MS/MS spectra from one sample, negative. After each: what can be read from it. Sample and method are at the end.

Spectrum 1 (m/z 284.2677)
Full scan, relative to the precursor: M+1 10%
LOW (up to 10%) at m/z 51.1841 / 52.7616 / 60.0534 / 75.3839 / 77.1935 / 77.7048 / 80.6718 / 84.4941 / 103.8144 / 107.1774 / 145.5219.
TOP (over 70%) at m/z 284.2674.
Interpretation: Ion formula probably C18H35O2-. What was isolated is the M+1 isotope of that ion. RT 164 s. Collision energy 40.

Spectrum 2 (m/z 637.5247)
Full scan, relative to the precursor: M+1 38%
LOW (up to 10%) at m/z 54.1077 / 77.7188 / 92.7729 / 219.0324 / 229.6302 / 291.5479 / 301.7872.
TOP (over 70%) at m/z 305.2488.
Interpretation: Ion formula probably C39H71O6-. What was isolated is the M+2 isotope of that ion. RT 171 s. Collision energy 40.

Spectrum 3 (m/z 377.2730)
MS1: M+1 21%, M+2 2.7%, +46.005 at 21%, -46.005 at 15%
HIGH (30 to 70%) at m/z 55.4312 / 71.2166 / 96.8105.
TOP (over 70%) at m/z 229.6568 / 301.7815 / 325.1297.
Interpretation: Ion formula probably C20H41O4S-. This ion alone may not settle the call. Much of the strong signal is not assigned to this ion. RT 158 s. Collision energy 40.

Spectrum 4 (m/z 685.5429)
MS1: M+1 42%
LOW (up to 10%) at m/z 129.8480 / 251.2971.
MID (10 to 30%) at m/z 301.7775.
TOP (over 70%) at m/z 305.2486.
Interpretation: Ion formula probably C43H73O6-. RT 172 s. Collision energy 40.
Peaks: 305.2486 C20H33O2-

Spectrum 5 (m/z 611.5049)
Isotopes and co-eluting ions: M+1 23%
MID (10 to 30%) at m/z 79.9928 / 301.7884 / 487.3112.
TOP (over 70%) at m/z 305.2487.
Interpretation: Ion formula probably C40H67O4-. RT 172 s. Collision energy 40.
Peaks: 305.2487 C20H33O2-

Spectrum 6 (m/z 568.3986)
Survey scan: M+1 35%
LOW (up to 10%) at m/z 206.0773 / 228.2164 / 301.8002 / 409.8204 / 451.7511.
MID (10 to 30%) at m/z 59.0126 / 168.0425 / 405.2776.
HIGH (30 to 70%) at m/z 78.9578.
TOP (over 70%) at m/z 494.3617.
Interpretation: Ion C28H59NO8P-, likely [M+CH3COO]- of C26H56NO6P; structure open. Class: Glycerophospholipids. RT 172 s. Collision energy 40.
Peaks: 494.3617 C25H53NO6P- (C3H6O2 lost) | 405.2776 C21H42O5P- (C7H17NO3 lost) | 168.0425 C4H11NO4P-

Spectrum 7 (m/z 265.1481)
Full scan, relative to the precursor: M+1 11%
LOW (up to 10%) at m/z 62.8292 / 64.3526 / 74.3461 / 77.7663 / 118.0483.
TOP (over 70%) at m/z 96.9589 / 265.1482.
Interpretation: Composition C12H25O4S-; not identified further. A better scan would help confirm this. RT 164 s. Collision energy 40.

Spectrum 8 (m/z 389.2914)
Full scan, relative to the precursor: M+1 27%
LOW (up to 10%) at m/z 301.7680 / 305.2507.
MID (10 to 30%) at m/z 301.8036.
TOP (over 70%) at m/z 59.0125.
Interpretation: Ion formula probably C21H41O6-. A better scan would help confirm this. RT 171 s. Collision energy 40.

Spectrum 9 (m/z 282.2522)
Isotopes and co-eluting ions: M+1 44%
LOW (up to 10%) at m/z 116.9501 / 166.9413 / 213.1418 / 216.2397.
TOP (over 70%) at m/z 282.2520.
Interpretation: Ion formula probably C18H33O2-. What was isolated is the M+1 isotope of that ion. RT 171 s. Collision energy 40.

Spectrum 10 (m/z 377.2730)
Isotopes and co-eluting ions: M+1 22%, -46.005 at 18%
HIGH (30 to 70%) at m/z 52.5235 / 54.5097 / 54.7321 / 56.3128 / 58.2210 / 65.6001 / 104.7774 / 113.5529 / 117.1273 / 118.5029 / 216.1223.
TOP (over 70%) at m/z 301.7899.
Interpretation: Ion formula probably C20H41O4S-. This ion alone may not settle the call. Much of the strong signal is not assigned to this ion. RT 175 s. Collision energy 40.

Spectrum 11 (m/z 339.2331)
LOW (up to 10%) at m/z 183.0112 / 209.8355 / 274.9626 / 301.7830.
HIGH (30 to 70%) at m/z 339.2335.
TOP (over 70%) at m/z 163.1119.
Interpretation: [M-H]- of C23H32O2; best candidate, uncertain: 2,2`-Methylenebis(6-tert-butyl-p-cresol), Cc1cc(Cc2cc(C)cc(C(C)(C)C)c2O)c(O)c(C(C)(C)C)c1. RT 172 s. Collision energy 40.
Possible structures for C23H32O2 [M-H]- (probability): 2,2`-Methylenebis(6-tert-butyl-p-cresol), Cc1cc(Cc2cc(C)cc(C(C)(C)C)c2O)c(O)c(C(C)(C)C)c1 0.50 | Cc1ccc(C(C)(C)C)c(Cc2c(C(C)(C)C)ccc(C)c2O)c1O 0.05 | Cc1cc(O)c(Cc2c(O)cc(C)cc2C(C)(C)C)c(C(C)(C)C)c1 0.04 | Cc1cc(O)c(C(C)(C)C)cc1Cc1cc(C(C)(C)C)c(O)cc1C 0.04 | Cc1cc(O)c(Cc2cc(C(C)(C)C)c(C)cc2O)cc1C(C)(C)C 0.04 | not listed 0.33
Peaks: 339.2335 precursor | 163.1119 C11H15O- (C12H16O lost)

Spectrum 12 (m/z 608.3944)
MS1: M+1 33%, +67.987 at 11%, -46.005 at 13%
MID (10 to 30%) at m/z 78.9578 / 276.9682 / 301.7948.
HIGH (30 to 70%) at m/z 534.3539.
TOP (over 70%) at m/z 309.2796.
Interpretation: Composition C30H59NO9P-; not identified further. RT 159 s. Collision energy 40.

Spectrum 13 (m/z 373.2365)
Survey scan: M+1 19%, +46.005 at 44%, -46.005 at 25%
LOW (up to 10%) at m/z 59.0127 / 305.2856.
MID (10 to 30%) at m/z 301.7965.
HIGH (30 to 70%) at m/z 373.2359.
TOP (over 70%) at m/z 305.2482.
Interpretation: Ion formula probably C21H34NaO4-. This ion alone may not settle the call. RT 172 s. Collision energy 40.
Peaks: 373.2359 precursor | 305.2482 C20H33O2- (CHNaO2 lost)

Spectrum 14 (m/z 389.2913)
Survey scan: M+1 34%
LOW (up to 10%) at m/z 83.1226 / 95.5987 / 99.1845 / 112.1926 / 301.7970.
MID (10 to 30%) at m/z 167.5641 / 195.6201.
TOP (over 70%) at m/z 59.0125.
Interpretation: Ion formula probably C21H41O6-. A better scan would help confirm this. RT 166 s. Collision energy 40.

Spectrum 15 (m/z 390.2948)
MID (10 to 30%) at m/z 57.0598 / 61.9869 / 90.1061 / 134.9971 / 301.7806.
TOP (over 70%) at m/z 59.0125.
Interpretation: Ion formula probably C21H41O6-. What was isolated is the M+1 isotope of that ion. RT 167 s. Collision energy 40.

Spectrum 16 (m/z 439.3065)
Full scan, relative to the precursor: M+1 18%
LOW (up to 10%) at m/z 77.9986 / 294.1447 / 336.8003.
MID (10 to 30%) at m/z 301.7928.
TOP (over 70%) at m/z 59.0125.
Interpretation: Ion formula probably C23H44NaO6-. This ion alone may not settle the call. RT 171 s. Collision energy 40.

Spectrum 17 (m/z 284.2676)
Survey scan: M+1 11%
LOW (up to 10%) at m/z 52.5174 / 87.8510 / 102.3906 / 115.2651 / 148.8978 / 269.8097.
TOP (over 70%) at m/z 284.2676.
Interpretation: Ion formula probably C18H35O2-. What was isolated is the M+1 isotope of that ion. RT 169 s. Collision energy 40.

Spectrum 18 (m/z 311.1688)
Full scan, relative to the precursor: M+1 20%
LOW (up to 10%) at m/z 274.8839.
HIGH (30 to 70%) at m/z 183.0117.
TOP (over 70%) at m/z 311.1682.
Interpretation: Ion C17H27O3S-, likely [M-H]- of C17H28O3S; structure open. Class: Benzene and substituted derivatives. A better scan would help confirm this. RT 168 s. Collision energy 40.
Possible structures for C17H28O3S [M-H]- (probability): 4-undecan-3-ylbenzenesulfonic acid, CCCCCCCCC(CC)c1ccc(S(=O)(=O)O)cc1 0.12 | 4-undecan-6-ylbenzenesulfonic acid, CCCCCC(CCCCC)c1ccc(S(=O)(=O)O)cc1 0.10 | C11-LAS, CCCCCCC(CCCC)c1ccc(S(=O)(=O)O)cc1 0.06 | 4-undecan-2-ylbenzenesulfonic acid, CCCCCCCCCC(C)c1ccc(S(=O)(=O)O)cc1 0.06 | not listed 0.66
Peaks: 311.1682 precursor | 183.0117 C8H7O3S- (C9H20 lost)

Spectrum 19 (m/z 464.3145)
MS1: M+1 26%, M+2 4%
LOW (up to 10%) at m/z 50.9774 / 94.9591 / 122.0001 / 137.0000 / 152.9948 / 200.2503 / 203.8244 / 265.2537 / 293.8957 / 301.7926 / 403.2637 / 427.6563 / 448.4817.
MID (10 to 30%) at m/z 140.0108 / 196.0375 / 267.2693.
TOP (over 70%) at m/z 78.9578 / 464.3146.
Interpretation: Composition C23H47NO6P-; not identified further. A better scan would help confirm this. RT 174 s. Collision energy 40.

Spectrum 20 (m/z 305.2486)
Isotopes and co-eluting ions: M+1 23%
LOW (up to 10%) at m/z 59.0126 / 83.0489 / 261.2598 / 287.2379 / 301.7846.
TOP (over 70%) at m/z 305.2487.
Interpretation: Ion formula probably C20H33O2-. A better scan would help confirm this. RT 172 s. Collision energy 40.

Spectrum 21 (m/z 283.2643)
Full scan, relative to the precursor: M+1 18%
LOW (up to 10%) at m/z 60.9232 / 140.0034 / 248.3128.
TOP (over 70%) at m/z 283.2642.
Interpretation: Ion formula probably C18H35O2-. A better scan would help confirm this. RT 174 s. Collision energy 40.

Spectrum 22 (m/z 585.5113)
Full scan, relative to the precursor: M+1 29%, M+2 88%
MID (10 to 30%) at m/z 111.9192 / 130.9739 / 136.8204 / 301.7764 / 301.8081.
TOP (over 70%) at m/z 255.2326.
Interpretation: Ion formula probably C35H69O6-. RT 169 s. Collision energy 40.
Peaks: 255.2326 C16H31O2-

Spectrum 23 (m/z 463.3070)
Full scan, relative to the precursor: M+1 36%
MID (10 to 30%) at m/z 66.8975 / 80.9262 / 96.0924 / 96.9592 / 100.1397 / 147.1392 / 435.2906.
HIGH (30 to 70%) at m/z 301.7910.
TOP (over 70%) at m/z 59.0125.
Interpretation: Ion formula probably C27H43O6-. Much of the strong signal is not assigned to this ion. RT 161 s. Collision energy 40.

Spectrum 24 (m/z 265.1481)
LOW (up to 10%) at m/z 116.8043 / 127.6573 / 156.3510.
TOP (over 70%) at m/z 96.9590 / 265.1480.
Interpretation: Composition C12H25O4S-; not identified further. A better scan would help confirm this. RT 173 s. Collision energy 40.

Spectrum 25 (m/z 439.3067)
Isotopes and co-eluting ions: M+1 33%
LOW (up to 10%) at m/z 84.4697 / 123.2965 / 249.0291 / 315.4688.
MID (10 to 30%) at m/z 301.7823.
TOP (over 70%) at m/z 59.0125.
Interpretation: Ion formula probably C23H44NaO6-. This ion alone may not settle the call. RT 163 s. Collision energy 40.

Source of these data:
Organism: Homo sapiens
MS platform: Thermo Q Exactive HF hybrid Orbitrap
Sample metadata: treatment: mock infection (DMEM only); time: 4 days; material: A549 cells; strain: A549
Dataset: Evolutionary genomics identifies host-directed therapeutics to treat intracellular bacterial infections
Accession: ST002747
